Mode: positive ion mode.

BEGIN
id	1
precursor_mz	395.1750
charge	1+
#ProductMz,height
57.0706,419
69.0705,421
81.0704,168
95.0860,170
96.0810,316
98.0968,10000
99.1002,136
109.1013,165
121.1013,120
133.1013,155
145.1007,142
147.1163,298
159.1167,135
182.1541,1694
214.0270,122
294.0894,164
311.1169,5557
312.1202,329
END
Low-mass fragments fit 98.0968 C6H12N+. Formula: undetermined. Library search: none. It comes off at 655 s.

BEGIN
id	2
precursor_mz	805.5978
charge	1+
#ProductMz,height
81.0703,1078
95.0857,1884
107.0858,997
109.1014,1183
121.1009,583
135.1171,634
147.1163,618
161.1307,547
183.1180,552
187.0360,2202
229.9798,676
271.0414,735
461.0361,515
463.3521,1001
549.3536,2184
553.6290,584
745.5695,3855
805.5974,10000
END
Ion formula probably C53H80NaO4+. The selected precursor is its M+2 isotope peak. It comes off at 655 s.

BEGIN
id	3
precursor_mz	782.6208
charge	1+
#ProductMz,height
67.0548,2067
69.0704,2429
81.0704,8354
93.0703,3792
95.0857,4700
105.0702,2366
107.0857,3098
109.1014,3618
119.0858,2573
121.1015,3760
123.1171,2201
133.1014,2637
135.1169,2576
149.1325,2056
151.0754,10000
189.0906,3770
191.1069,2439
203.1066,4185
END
Low-mass fragments fit 149.1325 C11H17+, 119.0858 C9H11+, 109.1014 C8H13+, 107.0857 C8H11+, 105.0702 C8H9+, 95.0857 C7H11+, 93.0703 C7H9+, 81.0704 C6H9+, 69.0704 C5H9+, 67.0548 C5H7+. Formula: undetermined. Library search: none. It comes off at 657 s.

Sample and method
Source: Euphorbiaceae
Mass spectrometer: Q-Exactive Plus
Preparation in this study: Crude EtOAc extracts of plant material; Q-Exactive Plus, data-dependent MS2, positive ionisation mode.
Material: plant crude extract
Setting: New Caledonia
Method: Q-Exactive Plus, ddMS2, positive mode
Extract: ethyl acetate
Dataset: New Caledonian Euphorbiaceae part1
MassIVE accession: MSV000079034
